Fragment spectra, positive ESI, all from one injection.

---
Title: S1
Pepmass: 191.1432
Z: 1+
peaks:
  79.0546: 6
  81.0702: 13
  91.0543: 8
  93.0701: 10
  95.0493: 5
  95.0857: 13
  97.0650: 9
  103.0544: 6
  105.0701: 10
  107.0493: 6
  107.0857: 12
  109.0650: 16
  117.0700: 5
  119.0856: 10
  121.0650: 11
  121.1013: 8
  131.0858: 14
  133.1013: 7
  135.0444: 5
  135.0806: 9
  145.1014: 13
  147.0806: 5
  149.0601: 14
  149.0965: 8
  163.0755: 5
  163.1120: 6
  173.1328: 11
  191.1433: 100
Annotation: Likely formula C13H18O ([M+H]+, ion C13H19O+). RT = 9.2 min.
Peak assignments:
  79.0546 = C6H7+
  81.0702 = C6H9+
  91.0543 = C7H7+
  93.0701 = C7H9+
  95.0493 = C6H7O+
  95.0857 = C7H11+
  97.0650 = C6H9O+
  103.0544 = C8H7+
  105.0701 = C8H9+
  107.0493 = C7H7O+
  107.0857 = C8H11+
  109.0650 = C7H9O+
  117.0700 = C9H9+
  119.0856 = C9H11+
  121.0650 = C8H9O+
  121.1013 = C9H13+
  131.0858 = C10H11+
  133.1013 = C10H13+
  135.0806 = C9H11O+
  145.1014 = C11H13+
  147.0806 = C10H11O+
  149.0965 = C10H13O+
  163.1120 = C11H15O+
  173.1328 = C13H17+
  191.1433 = C13H19O+ precursor

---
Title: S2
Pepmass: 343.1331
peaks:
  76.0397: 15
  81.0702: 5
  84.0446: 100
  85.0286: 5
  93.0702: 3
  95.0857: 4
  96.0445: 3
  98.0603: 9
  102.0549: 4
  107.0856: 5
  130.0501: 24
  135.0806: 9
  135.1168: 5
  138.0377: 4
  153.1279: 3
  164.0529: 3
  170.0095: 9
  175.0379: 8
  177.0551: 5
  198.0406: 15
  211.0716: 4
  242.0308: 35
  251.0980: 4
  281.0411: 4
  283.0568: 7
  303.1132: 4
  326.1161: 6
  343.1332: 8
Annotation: Fragments with one fitting formula: 135.0806 C9H11O+, 130.0501 C5H8NO3+, 107.0856 C8H11+, 98.0603 C5H8NO+, 85.0286 C4H5O2+, 84.0446 C4H6NO+, 76.0397 C2H6NO2+. RT = 9.5 min

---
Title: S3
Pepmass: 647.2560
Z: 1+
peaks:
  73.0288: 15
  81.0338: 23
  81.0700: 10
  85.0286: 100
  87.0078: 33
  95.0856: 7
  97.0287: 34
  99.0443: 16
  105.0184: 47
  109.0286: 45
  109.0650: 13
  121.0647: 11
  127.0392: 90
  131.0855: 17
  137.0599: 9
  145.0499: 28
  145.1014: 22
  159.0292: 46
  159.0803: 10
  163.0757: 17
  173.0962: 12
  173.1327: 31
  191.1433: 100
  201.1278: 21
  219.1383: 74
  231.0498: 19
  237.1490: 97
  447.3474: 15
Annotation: Tentative composition C29H43O16+. RT = 10.0 min.
Peak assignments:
  73.0288 = C3H5O2+
  81.0338 = C5H5O+
  81.0700 = C6H9+
  85.0286 = C4H5O2+
  87.0078 = C3H3O3+
  95.0856 = C7H11+
  97.0287 = C5H5O2+
  99.0443 = C5H7O2+
  105.0184 = C3H5O4+
  109.0286 = C6H5O2+
  109.0650 = C7H9O+
  121.0647 = C8H9O+
  127.0392 = C6H7O3+
  131.0855 = C10H11+
  137.0599 = C8H9O2+
  145.0499 = C6H9O4+
  145.1014 = C11H13+
  159.0292 = C6H7O5+
  159.0803 = C11H11O+
  163.0757 = C10H11O2+
  173.0962 = C12H13O+
  173.1327 = C13H17+
  191.1433 = C13H19O+
  201.1278 = C14H17O+
  219.1383 = C14H19O2+
  231.0498 = C9H11O7+
  237.1490 = C14H21O3+

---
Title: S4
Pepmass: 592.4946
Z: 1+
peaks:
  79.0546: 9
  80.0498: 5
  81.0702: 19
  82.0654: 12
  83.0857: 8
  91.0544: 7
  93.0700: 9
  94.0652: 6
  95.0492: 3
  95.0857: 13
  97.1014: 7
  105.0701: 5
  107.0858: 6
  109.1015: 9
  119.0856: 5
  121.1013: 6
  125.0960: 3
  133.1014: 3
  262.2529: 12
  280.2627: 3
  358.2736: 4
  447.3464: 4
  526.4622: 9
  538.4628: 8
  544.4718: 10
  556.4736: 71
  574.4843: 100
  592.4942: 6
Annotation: A weak lead: Cer 36:4;O4, C36H65NO5, [M+H]+. RT = 11.3 min.
Peak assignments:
  79.0546 = C6H7+
  80.0498 = C5H6N+
  81.0702 = C6H9+
  82.0654 = C5H8N+
  83.0857 = C6H11+
  91.0544 = C7H7+
  93.0700 = C7H9+
  94.0652 = C6H8N+
  95.0857 = C7H11+
  97.1014 = C7H13+
  105.0701 = C8H9+
  107.0858 = C8H11+
  109.1015 = C8H13+
  119.0856 = C9H11+
  121.1013 = C9H13+
  262.2529 = C18H32N+
  526.4622 = C35H60NO2+
  538.4628 = C36H60NO2+
  544.4718 = C35H62NO3+
  556.4736 = C36H62NO3+
  574.4843 = C36H64NO4+
  592.4942 = C36H66NO5+ precursor

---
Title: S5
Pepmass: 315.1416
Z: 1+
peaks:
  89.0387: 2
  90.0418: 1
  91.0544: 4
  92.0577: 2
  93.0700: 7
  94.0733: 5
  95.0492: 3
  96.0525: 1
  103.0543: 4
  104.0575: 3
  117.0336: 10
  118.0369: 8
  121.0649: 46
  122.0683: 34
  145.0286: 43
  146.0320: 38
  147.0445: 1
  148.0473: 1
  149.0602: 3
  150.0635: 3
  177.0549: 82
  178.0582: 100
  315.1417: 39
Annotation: Tentative composition C18H20NO4+. What was isolated is the M+1 isotope of that ion. RT = 9.4 min

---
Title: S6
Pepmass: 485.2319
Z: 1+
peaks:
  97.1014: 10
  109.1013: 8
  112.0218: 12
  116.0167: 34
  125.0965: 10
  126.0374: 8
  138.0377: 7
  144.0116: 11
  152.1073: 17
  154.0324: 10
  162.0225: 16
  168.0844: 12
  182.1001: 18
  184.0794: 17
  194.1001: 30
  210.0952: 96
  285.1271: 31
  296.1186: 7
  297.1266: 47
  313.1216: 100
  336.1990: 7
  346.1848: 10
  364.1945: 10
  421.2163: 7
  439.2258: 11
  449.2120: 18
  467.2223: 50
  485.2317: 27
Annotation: Precursor loses H2O to 467.2223, 2 H2O to 449.2120, CH2O2 to 439.2258. Candidate ion formulas, none certain: C23H37N2O7S+ (score 0.84, explains 100%). Under C23H37N2O7S+: fragment formulas: 467.2223 C23H35N2O6S+, 449.2120 C23H33N2O5S+, 439.2258 C22H35N2O5S+, 421.2163 C22H33N2O4S+, 364.1945 C20H30NO3S+, 346.1848 C20H28NO2S+, 336.1990 C19H30NO2S+, 313.1216 C14H21N2O4S+, 297.1266 C14H21N2O3S+, 285.1271 C13H21N2O3S+, 210.0952 C11H16NOS+, 194.1001 C11H16NS+, 184.0794 C9H14NOS+, 182.1001 C10H16NS+, 168.0844 C9H14NS+, 162.0225 C5H8NO3S+, 154.0324 C7H8NOS+, 152.1073 C9H14NO+, 144.0116 C5H6NO2S+, 138.0377 C7H8NS+, 126.0374 C6H8NS+, 125.0965 C8H13O+, 116.0167 C4H6NOS+, 112.0218 C5H6NS+, 109.1013 C8H13+, 97.1014 C7H13+. RT = 11.2 min

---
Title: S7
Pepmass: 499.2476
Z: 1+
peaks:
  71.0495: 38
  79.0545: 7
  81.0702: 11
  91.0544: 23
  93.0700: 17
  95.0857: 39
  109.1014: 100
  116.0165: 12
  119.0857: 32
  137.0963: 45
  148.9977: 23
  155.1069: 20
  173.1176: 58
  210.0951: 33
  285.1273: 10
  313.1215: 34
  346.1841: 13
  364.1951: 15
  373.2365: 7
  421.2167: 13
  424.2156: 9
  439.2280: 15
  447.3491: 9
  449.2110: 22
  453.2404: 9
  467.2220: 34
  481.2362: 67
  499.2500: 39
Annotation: Precursor loses H2O to 481.2362, CH4O to 467.2220, C2H4O2 to 439.2280. Candidate ion formulas, none certain: C24H39N2O7S+ (score 0.87, explains 100%). Under C24H39N2O7S+: main product ions: 481.2362 C24H37N2O6S+, 467.2220 C23H35N2O6S+, 449.2110 C23H33N2O5S+, 439.2280 C22H35N2O5S+, 424.2156 C22H34NO5S+, 421.2167 C22H33N2O4S+, 373.2365 C23H33O4+, 364.1951 C20H30NO3S+, 346.1841 C20H28NO2S+, 313.1215 C14H21N2O4S+, 285.1273 C13H21N2O3S+, 210.0951 C11H16NOS+, 173.1176 C9H17O3+, 155.1069 C9H15O2+, 137.0963 C9H13O+, 119.0857 C9H11+, 116.0165 C4H6NOS+, 109.1014 C8H13+, 95.0857 C7H11+, 93.0700 C7H9+, 91.0544 C7H7+, 81.0702 C6H9+, 79.0545 C6H7+, 71.0495 C4H7O+. RT = 12.1 min

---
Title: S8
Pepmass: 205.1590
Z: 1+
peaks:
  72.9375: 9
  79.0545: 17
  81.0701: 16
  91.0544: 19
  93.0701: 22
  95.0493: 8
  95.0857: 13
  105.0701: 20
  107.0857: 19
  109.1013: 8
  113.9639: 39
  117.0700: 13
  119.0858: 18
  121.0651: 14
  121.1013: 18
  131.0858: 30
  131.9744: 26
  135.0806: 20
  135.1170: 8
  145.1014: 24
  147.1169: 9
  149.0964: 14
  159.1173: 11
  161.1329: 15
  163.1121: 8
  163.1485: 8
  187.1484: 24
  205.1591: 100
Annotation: Ion formula C14H21O+; adduct and structure open. RT = 11.1 min.
Peak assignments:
  79.0545 = C6H7+
  81.0701 = C6H9+
  91.0544 = C7H7+
  93.0701 = C7H9+
  95.0493 = C6H7O+
  95.0857 = C7H11+
  105.0701 = C8H9+
  107.0857 = C8H11+
  109.1013 = C8H13+
  117.0700 = C9H9+
  119.0858 = C9H11+
  121.0651 = C8H9O+
  121.1013 = C9H13+
  131.0858 = C10H11+
  135.0806 = C9H11O+
  135.1170 = C10H15+
  145.1014 = C11H13+
  147.1169 = C11H15+
  149.0964 = C10H13O+
  159.1173 = C12H15+
  161.1329 = C12H17+
  163.1121 = C11H15O+
  163.1485 = C12H19+
  187.1484 = C14H19+
  205.1591 = C14H21O+ precursor

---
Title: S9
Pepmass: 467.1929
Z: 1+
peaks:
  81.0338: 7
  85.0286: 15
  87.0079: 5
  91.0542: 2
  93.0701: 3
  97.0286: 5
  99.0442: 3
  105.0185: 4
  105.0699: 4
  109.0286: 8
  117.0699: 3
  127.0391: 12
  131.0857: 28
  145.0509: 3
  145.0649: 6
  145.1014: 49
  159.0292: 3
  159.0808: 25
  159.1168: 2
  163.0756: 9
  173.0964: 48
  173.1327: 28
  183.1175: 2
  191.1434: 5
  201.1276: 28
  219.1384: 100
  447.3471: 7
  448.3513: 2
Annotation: Tentative composition C23H31O10+. RT = 10.3 min.
Peak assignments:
  81.0338 = C5H5O+
  85.0286 = C4H5O2+
  87.0079 = C3H3O3+
  97.0286 = C5H5O2+
  105.0185 = C3H5O4+
  105.0699 = C8H9+
  109.0286 = C6H5O2+
  127.0391 = C6H7O3+
  131.0857 = C10H11+
  145.0649 = C10H9O+
  145.1014 = C11H13+
  159.0808 = C11H11O+
  163.0756 = C10H11O2+
  173.0964 = C12H13O+
  173.1327 = C13H17+
  191.1434 = C13H19O+
  201.1276 = C14H17O+
  219.1384 = C14H19O2+

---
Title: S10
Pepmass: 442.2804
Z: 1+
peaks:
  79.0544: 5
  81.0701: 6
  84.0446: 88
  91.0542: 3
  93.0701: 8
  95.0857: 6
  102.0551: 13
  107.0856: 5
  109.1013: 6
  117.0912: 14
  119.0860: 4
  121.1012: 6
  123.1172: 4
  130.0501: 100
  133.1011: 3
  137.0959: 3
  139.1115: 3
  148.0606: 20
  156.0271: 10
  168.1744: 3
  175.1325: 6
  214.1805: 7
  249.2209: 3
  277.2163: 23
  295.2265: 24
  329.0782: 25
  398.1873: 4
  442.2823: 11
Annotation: Likely formula C23H39NO7 ([M+H]+, ion C23H40NO7+). Likely class: Carboxylic acids and derivatives. RT = 9.8 min.
Peak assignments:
  79.0544 = C6H7+
  81.0701 = C6H9+
  84.0446 = C4H6NO+
  93.0701 = C7H9+
  95.0857 = C7H11+
  102.0551 = C4H8NO2+
  107.0856 = C8H11+
  109.1013 = C8H13+
  117.0912 = C6H13O2+
  119.0860 = C9H11+
  121.1012 = C9H13+
  130.0501 = C5H8NO3+
  148.0606 = C5H10NO4+
  175.1325 = C9H19O3+
  214.1805 = C12H24NO2+
  277.2163 = C18H29O2+
  295.2265 = C18H31O3+
  442.2823 = C23H40NO7+ precursor

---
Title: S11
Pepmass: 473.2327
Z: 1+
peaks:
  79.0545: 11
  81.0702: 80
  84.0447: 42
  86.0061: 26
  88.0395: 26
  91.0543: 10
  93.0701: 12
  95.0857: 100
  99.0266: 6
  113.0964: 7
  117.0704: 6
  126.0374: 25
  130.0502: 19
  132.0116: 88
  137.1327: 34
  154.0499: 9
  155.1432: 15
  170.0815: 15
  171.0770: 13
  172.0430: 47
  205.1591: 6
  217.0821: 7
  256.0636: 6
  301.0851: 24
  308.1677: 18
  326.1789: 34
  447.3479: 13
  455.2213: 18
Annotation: Precursor loses H2O to 455.2213. Fragments with one fitting formula: 171.0770 C7H11N2O3+, 170.0815 C8H12NO3+, 155.1432 C10H19O+, 154.0499 C7H8NO3+, 137.1327 C10H17+, 130.0502 C5H8NO3+, 117.0704 C9H9+, 113.0964 C7H13O+, 95.0857 C7H11+, 93.0701 C7H9+, 91.0543 C7H7+, 88.0395 C3H6NO2+, 84.0447 C4H6NO+, 81.0702 C6H9+, 79.0545 C6H7+. Candidate ion formulas, none certain: C22H37N2O7S+ (score 0.50, explains 97%). RT = 10.5 min

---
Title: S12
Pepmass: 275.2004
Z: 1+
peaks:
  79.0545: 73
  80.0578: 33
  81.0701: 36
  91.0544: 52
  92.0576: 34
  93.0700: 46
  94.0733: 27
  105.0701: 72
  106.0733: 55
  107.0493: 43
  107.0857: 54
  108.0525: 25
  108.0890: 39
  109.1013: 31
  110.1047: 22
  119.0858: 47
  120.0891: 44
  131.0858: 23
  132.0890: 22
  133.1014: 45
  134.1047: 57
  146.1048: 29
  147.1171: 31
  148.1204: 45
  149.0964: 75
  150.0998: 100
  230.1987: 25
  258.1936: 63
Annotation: Ion formula C18H27O2+; adduct and structure open. RT = 12.1 min.
Peak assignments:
  79.0545 = C6H7+
  81.0701 = C6H9+
  91.0544 = C7H7+
  93.0700 = C7H9+
  105.0701 = C8H9+
  107.0493 = C7H7O+
  107.0857 = C8H11+
  109.1013 = C8H13+
  119.0858 = C9H11+
  131.0858 = C10H11+
  133.1014 = C10H13+
  147.1171 = C11H15+
  149.0964 = C10H13O+

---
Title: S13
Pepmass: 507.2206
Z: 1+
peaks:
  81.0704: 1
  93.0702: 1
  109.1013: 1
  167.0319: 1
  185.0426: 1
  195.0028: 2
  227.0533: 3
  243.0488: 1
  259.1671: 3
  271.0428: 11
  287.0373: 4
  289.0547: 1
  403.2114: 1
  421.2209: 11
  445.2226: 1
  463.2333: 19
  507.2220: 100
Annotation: Likely formula C24H36O10 ([M+Na]+, ion C24H36NaO10+). RT = 10.8 min.
Peak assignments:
  81.0704 = C6H9+
  93.0702 = C7H9+
  185.0426 = C6H10NaO5+
  227.0533 = C8H12NaO6+
  259.1671 = C15H24NaO2+
  271.0428 = C9H12NaO8+
  287.0373 = C9H12NaO9+
  421.2209 = C21H34NaO7+
  507.2220 = C24H36NaO10+ precursor

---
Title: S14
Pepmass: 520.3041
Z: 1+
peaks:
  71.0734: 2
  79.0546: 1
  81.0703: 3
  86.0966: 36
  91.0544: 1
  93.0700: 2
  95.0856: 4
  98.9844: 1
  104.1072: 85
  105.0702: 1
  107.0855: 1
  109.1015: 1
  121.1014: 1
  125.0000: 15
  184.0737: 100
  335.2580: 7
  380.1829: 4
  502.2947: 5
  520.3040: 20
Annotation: A weak lead: LPC 17:3;O, C25H46NO8P, [M+H]+. RT = 11.3 min.
Peak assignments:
  86.0966 = C5H12N+
  104.1072 = C5H14NO+
  125.0000 = C2H6O4P+
  184.0737 = C5H15NO4P+
  335.2580 = C21H35O3+
  380.1829 = C16H31NO7P+
  502.2947 = C25H45NO7P+
  520.3040 = C25H47NO8P+ precursor

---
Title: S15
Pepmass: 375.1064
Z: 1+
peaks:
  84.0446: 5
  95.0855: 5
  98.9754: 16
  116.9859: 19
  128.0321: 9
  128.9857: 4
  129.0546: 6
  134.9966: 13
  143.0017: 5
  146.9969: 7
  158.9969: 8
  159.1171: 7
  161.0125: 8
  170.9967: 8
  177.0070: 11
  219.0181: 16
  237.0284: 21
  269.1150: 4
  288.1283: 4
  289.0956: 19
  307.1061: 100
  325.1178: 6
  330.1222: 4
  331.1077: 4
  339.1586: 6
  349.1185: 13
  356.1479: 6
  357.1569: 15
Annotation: Fragments with one fitting formula: 159.1171 C12H15+, 129.0546 C6H9O3+, 84.0446 C4H6NO+. RT = 9.4 min

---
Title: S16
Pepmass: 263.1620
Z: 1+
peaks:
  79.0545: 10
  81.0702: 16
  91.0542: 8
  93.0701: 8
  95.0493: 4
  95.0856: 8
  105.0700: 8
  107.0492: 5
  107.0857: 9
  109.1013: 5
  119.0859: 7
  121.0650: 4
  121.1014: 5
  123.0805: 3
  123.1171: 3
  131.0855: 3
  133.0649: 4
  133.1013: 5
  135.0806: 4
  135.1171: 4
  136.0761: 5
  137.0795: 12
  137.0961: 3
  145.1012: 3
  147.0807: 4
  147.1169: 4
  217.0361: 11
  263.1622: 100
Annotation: Tentative composition C14H24NaO3+. A better scan would help confirm this. RT = 10.2 min.
Peak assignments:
  79.0545 = C6H7+
  81.0702 = C6H9+
  91.0542 = C7H7+
  93.0701 = C7H9+
  95.0493 = C6H7O+
  95.0856 = C7H11+
  105.0700 = C8H9+
  107.0492 = C7H7O+
  107.0857 = C8H11+
  109.1013 = C8H13+
  119.0859 = C9H11+
  121.0650 = C8H9O+
  121.1014 = C9H13+
  123.0805 = C8H11O+
  123.1171 = C9H15+
  131.0855 = C10H11+
  133.0649 = C9H9O+
  133.1013 = C10H13+
  135.0806 = C9H11O+
  135.1171 = C10H15+
  137.0961 = C9H13O+
  145.1012 = C11H13+
  147.1169 = C11H15+
  263.1622 = C14H24NaO3+ precursor

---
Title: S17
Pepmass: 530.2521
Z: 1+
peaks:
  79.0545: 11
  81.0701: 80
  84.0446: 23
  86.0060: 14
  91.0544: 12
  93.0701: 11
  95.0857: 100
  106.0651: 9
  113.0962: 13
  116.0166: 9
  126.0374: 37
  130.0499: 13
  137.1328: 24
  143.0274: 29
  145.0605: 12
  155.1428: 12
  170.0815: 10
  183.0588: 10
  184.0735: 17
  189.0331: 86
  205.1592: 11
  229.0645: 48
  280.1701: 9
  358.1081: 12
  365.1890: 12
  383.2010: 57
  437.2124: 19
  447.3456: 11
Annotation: Fragments with one fitting formula: 170.0815 C8H12NO3+, 145.0605 C5H9N2O3+, 137.1328 C10H17+, 130.0499 C5H8NO3+, 113.0962 C7H13O+, 106.0651 C7H8N+, 95.0857 C7H11+, 93.0701 C7H9+, 91.0544 C7H7+, 84.0446 C4H6NO+, 81.0701 C6H9+, 79.0545 C6H7+. Candidate ion formulas, none certain: C24H40N3O8S+ (score 0.14, explains 100%). RT = 9.7 min

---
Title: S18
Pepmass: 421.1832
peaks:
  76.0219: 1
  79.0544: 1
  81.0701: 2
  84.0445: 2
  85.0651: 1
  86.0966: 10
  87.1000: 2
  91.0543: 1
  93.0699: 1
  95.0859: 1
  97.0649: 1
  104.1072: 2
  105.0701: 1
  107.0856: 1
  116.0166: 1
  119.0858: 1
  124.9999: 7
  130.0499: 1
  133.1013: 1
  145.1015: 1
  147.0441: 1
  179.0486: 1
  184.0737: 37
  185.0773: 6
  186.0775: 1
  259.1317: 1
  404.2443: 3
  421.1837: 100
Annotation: Fragments with one fitting formula: 104.1072 C5H14NO+, 86.0966 C5H12N+, 84.0445 C4H6NO+. RT = 9.1 min

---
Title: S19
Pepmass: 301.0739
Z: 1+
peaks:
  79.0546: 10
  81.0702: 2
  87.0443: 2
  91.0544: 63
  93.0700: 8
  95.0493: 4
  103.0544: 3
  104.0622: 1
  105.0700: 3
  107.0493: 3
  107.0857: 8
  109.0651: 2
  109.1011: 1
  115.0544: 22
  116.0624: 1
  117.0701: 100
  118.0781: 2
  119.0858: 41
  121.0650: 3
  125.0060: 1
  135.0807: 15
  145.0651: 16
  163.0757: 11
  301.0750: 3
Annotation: Tentative composition C16H14ClN2O2+. RT = 10.6 min.
Peak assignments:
  79.0546 = C6H7+
  91.0544 = C7H7+
  93.0700 = C7H9+
  107.0857 = C8H11+
  115.0544 = C9H7+
  117.0701 = C9H9+
  119.0858 = C9H11+
  135.0807 = C9H11O+
  145.0651 = C10H9O+
  163.0757 = C10H11O2+
  301.0750 = C16H14ClN2O2+ precursor

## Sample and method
Source: Solanum lycopersicum
Mass spectrometer: Q Exactive
Material: Skin
Extract: methanol-water (1:1)
Method: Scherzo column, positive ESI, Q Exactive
Study: Tomato Endophyte Positive Mode
Keywords: Tomato, Endophyte
